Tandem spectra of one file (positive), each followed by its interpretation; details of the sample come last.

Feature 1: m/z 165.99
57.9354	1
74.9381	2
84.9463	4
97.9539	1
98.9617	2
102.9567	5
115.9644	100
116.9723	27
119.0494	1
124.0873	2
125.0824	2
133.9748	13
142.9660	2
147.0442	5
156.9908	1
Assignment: Reads as inorganic or metal-containing ion. Estimated probability 0.80. It comes off at 7.6 min.

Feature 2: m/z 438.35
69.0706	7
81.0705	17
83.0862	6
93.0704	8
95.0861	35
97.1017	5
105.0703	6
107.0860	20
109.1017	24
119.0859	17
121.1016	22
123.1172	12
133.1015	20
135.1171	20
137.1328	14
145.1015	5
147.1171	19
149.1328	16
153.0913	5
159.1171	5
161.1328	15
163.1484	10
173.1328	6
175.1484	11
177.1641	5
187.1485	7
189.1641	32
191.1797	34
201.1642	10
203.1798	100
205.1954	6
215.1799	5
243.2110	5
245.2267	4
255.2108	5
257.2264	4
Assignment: Fragments with one fitting formula: 173.1328 C13H17+, 163.1484 C12H19+, 161.1328 C12H17+, 159.1171 C12H15+, 149.1328 C11H17+, 147.1171 C11H15+, 137.1328 C10H17+, 135.1171 C10H15+, 133.1015 C10H13+, 123.1172 C9H15+, 119.0859 C9H11+, 109.1017 C8H13+, 107.0860 C8H11+, 105.0703 C8H9+, 95.0861 C7H11+, 93.0704 C7H9+, 83.0862 C6H11+, 81.0705 C6H9+, 69.0706 C5H9+. It comes off at 7.6 min.

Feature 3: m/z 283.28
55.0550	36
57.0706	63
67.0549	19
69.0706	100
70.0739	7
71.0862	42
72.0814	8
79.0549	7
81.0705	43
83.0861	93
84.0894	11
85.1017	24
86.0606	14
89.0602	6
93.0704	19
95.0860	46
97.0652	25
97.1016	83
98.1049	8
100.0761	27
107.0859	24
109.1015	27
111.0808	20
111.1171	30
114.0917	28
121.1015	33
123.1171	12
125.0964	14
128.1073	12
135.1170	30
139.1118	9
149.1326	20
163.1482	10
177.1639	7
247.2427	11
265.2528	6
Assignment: Fragments with one fitting formula: 83.0861 C6H11+, 81.0705 C6H9+, 79.0549 C6H7+, 72.0814 C4H10N+, 71.0862 C5H11+, 69.0706 C5H9+, 67.0549 C5H7+. It comes off at 7.6 min.

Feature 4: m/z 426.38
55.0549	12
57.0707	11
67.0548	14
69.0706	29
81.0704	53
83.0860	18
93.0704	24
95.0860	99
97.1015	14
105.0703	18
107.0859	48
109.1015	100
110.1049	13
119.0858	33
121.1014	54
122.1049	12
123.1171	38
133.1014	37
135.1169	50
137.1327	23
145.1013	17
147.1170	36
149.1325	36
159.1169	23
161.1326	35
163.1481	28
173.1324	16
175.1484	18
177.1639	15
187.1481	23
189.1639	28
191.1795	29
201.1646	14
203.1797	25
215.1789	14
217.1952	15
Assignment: Fragments with one fitting formula: 173.1324 C13H17+, 163.1481 C12H19+, 161.1326 C12H17+, 159.1169 C12H15+, 149.1325 C11H17+, 147.1170 C11H15+, 145.1013 C11H13+, 137.1327 C10H17+, 135.1169 C10H15+, 133.1014 C10H13+, 123.1171 C9H15+, 119.0858 C9H11+, 109.1015 C8H13+, 107.0859 C8H11+, 105.0703 C8H9+, 97.1015 C7H13+, 95.0860 C7H11+, 93.0704 C7H9+, 83.0860 C6H11+, 81.0704 C6H9+, 69.0706 C5H9+, 67.0548 C5H7+. It comes off at 7.6 min.

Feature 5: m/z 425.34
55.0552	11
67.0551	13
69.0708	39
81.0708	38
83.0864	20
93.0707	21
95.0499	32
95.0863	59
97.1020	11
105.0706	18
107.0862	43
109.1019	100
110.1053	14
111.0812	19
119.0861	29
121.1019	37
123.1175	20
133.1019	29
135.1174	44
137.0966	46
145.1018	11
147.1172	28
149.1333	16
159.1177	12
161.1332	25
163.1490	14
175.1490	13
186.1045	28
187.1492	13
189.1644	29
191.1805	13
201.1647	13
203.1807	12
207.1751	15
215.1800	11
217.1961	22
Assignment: Fragments with one fitting formula: 163.1490 C12H19+, 161.1332 C12H17+, 149.1333 C11H17+, 147.1172 C11H15+, 145.1018 C11H13+, 137.0966 C9H13O+, 135.1174 C10H15+, 133.1019 C10H13+, 123.1175 C9H15+, 119.0861 C9H11+, 111.0812 C7H11O+, 109.1019 C8H13+, 107.0862 C8H11+, 105.0706 C8H9+, 95.0499 C6H7O+. It comes off at 7.6 min.

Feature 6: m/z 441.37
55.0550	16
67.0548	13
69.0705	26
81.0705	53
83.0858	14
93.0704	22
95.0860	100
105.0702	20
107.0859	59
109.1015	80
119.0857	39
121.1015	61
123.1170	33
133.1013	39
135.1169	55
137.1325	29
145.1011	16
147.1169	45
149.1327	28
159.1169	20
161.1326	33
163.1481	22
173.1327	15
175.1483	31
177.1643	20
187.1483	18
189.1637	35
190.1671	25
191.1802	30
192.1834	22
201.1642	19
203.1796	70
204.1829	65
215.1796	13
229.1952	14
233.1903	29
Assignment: Fragments with one fitting formula: 173.1327 C13H17+, 163.1481 C12H19+, 161.1326 C12H17+, 159.1169 C12H15+, 149.1327 C11H17+, 147.1169 C11H15+, 145.1011 C11H13+, 137.1325 C10H17+, 135.1169 C10H15+, 133.1013 C10H13+, 123.1170 C9H15+, 119.0857 C9H11+, 109.1015 C8H13+, 107.0859 C8H11+, 105.0702 C8H9+, 95.0860 C7H11+, 93.0704 C7H9+, 83.0858 C6H11+, 81.0705 C6H9+, 69.0705 C5H9+, 67.0548 C5H7+. It comes off at 7.6 min.

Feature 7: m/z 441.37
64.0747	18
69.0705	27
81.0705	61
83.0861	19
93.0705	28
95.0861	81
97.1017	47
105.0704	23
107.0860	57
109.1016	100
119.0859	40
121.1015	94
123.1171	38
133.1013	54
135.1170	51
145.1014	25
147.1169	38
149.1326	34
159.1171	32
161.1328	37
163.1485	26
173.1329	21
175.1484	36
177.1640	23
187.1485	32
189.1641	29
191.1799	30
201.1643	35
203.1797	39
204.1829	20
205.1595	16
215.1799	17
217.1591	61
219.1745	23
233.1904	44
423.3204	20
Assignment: Fragments with one fitting formula: 173.1329 C13H17+, 163.1485 C12H19+, 161.1328 C12H17+, 159.1171 C12H15+, 149.1326 C11H17+, 147.1169 C11H15+, 145.1014 C11H13+, 135.1170 C10H15+, 133.1013 C10H13+, 123.1171 C9H15+, 119.0859 C9H11+, 109.1016 C8H13+, 107.0860 C8H11+, 105.0704 C8H9+, 97.1017 C7H13+, 95.0861 C7H11+, 93.0705 C7H9+, 83.0861 C6H11+, 81.0705 C6H9+, 69.0705 C5H9+. It comes off at 7.7 min.

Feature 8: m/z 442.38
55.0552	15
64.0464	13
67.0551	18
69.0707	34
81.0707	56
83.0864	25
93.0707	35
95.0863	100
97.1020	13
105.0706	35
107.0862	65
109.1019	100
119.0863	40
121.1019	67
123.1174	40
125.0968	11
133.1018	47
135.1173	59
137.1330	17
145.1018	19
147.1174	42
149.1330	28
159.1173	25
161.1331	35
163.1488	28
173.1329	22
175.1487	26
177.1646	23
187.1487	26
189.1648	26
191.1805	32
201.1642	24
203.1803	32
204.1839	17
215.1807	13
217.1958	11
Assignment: Fragments with one fitting formula: 173.1329 C13H17+, 163.1488 C12H19+, 161.1331 C12H17+, 159.1173 C12H15+, 149.1330 C11H17+, 147.1174 C11H15+, 145.1018 C11H13+, 137.1330 C10H17+, 135.1173 C10H15+, 133.1018 C10H13+, 125.0968 C8H13O+, 123.1174 C9H15+, 119.0863 C9H11+, 109.1019 C8H13+, 107.0862 C8H11+, 105.0706 C8H9+. It comes off at 7.6 min.

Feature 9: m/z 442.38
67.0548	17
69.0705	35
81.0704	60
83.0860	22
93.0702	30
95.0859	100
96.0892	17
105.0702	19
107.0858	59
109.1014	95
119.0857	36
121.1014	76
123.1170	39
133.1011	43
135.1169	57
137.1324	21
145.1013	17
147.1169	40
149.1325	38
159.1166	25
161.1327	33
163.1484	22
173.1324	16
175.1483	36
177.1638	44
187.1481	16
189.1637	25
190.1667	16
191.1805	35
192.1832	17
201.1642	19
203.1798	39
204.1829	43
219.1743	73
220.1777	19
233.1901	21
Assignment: Fragments with one fitting formula: 173.1324 C13H17+, 163.1484 C12H19+, 161.1327 C12H17+, 159.1166 C12H15+, 149.1325 C11H17+, 147.1169 C11H15+, 145.1013 C11H13+, 137.1324 C10H17+, 135.1169 C10H15+, 133.1011 C10H13+, 123.1170 C9H15+, 119.0857 C9H11+, 109.1014 C8H13+, 107.0858 C8H11+, 105.0702 C8H9+, 95.0859 C7H11+, 93.0702 C7H9+, 83.0860 C6H11+, 81.0704 C6H9+, 69.0705 C5H9+, 67.0548 C5H7+. It comes off at 7.7 min.

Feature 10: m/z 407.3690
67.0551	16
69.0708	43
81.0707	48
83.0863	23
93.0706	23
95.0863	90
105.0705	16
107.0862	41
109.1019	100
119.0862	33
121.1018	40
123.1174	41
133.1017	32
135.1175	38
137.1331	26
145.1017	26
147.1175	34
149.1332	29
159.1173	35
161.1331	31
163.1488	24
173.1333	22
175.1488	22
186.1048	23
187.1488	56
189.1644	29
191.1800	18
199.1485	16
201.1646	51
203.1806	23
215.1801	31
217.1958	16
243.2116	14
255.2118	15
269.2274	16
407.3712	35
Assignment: Fragments with one fitting formula: 173.1333 C13H17+, 163.1488 C12H19+, 161.1331 C12H17+, 159.1173 C12H15+, 149.1332 C11H17+, 147.1175 C11H15+, 145.1017 C11H13+, 137.1331 C10H17+, 135.1175 C10H15+, 133.1017 C10H13+, 123.1174 C9H15+, 119.0862 C9H11+, 109.1019 C8H13+, 107.0862 C8H11+, 105.0705 C8H9+. It comes off at 7.6 min.

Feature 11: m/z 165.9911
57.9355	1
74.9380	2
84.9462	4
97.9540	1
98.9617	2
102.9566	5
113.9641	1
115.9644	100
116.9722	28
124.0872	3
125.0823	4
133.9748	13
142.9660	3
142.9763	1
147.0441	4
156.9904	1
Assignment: Reads as inorganic or metal-containing ion. Estimated probability 0.80. It comes off at 7.7 min.

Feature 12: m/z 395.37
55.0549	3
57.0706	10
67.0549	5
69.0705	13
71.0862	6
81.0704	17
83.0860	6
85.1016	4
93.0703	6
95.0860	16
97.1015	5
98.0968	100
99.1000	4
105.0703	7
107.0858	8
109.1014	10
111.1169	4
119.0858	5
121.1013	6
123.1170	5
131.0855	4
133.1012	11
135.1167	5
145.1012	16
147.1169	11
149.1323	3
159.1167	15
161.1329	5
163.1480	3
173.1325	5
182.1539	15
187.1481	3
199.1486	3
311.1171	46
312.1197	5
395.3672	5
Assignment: Fragments with one fitting formula: 173.1325 C13H17+, 159.1167 C12H15+, 147.1169 C11H15+, 145.1012 C11H13+, 135.1167 C10H15+, 133.1012 C10H13+, 123.1170 C9H15+, 119.0858 C9H11+, 109.1014 C8H13+, 107.0858 C8H11+, 105.0703 C8H9+, 98.0968 C6H12N+, 97.1015 C7H13+, 95.0860 C7H11+, 93.0703 C7H9+, 83.0860 C6H11+, 81.0704 C6H9+, 71.0862 C5H11+, 69.0705 C5H9+, 67.0549 C5H7+. It comes off at 7.6 min.

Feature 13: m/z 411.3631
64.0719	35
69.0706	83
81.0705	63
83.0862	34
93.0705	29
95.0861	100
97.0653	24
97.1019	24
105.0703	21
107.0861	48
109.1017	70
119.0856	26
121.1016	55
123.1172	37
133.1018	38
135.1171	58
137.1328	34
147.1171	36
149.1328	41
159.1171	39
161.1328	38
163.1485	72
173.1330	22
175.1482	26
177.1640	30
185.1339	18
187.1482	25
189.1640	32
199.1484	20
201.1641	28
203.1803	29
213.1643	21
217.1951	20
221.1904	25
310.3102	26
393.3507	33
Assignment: Fragments with one fitting formula: 173.1330 C13H17+, 163.1485 C12H19+, 161.1328 C12H17+, 159.1171 C12H15+, 149.1328 C11H17+, 147.1171 C11H15+, 137.1328 C10H17+, 135.1171 C10H15+, 133.1018 C10H13+, 123.1172 C9H15+, 119.0856 C9H11+, 109.1017 C8H13+, 107.0861 C8H11+, 105.0703 C8H9+, 97.1019 C7H13+, 97.0653 C6H9O+, 95.0861 C7H11+, 93.0705 C7H9+, 83.0862 C6H11+, 81.0705 C6H9+. It comes off at 7.7 min.

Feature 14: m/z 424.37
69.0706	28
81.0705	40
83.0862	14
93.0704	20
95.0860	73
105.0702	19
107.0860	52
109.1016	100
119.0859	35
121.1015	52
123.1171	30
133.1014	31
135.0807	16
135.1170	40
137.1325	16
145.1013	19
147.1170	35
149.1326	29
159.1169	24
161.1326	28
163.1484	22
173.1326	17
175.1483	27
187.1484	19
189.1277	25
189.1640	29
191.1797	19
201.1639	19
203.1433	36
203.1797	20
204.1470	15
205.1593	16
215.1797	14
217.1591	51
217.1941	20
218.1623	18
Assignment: Fragments with one fitting formula: 173.1326 C13H17+, 163.1484 C12H19+, 161.1326 C12H17+, 159.1169 C12H15+, 149.1326 C11H17+, 147.1170 C11H15+, 145.1013 C11H13+, 137.1325 C10H17+, 135.1170 C10H15+, 135.0807 C9H11O+, 133.1014 C10H13+, 123.1171 C9H15+, 119.0859 C9H11+, 109.1016 C8H13+, 107.0860 C8H11+, 105.0702 C8H9+, 95.0860 C7H11+, 93.0704 C7H9+, 83.0862 C6H11+, 81.0705 C6H9+, 69.0706 C5H9+. It comes off at 7.7 min.

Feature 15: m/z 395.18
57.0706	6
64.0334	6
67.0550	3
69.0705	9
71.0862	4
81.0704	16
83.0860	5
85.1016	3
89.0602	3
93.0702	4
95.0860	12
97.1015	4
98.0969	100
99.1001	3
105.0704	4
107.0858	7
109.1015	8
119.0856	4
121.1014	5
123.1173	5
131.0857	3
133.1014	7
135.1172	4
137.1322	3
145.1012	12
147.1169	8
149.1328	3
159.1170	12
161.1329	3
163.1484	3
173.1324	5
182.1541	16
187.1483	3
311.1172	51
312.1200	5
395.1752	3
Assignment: Fragments with one fitting formula: 159.1170 C12H15+, 147.1169 C11H15+, 145.1012 C11H13+, 133.1014 C10H13+, 109.1015 C8H13+, 107.0858 C8H11+, 98.0969 C6H12N+, 95.0860 C7H11+, 83.0860 C6H11+, 81.0704 C6H9+, 69.0705 C5H9+. It comes off at 7.6 min.

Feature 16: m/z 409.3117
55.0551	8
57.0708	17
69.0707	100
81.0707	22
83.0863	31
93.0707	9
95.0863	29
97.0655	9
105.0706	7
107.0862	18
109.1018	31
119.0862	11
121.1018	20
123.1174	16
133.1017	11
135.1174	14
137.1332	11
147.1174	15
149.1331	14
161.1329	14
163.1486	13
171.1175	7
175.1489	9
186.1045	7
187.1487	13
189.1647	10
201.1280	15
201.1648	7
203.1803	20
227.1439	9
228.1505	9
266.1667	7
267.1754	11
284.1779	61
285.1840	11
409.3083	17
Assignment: Fragments with one fitting formula: 171.1175 C13H15+, 163.1486 C12H19+, 161.1329 C12H17+, 149.1331 C11H17+, 147.1174 C11H15+, 137.1332 C10H17+, 135.1174 C10H15+, 133.1017 C10H13+, 123.1174 C9H15+, 119.0862 C9H11+, 109.1018 C8H13+, 107.0862 C8H11+, 105.0706 C8H9+, 97.0655 C6H9O+, 95.0863 C7H11+. It comes off at 7.7 min.

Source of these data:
Sample origin: Euphorbiaceae
MS platform: Q-Exactive Plus
Study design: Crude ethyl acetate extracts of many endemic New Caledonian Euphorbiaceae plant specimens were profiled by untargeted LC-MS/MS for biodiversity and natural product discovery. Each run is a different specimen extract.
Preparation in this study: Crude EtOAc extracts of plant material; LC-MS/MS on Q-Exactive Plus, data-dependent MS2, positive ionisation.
Material: plant crude extract
Setting: New Caledonia
Method: Q-Exactive Plus, ddMS2, positive mode
Extract: ethyl acetate
Title: New Caledonian Euphorbiaceae part2
Repository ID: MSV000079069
